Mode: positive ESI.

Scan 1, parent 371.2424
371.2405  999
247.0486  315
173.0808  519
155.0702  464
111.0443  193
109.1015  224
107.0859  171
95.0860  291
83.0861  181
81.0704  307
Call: Small ions: 155.0702 C8H11O3+, 111.0443 C6H7O2+, 109.1015 C8H13+, 107.0859 C8H11+, 95.0860 C7H11+, 83.0861 C6H11+, 81.0704 C6H9+. No formula scored well. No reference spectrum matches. tR 4.2 min.

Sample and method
Source: Homo sapiens
Mass spectrometer: Q Exactive
Preparation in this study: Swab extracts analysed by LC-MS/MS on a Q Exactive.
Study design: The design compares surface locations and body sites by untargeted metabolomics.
Material: skin swab
Area: left
Study: MS Human habitat Group 3
MassIVE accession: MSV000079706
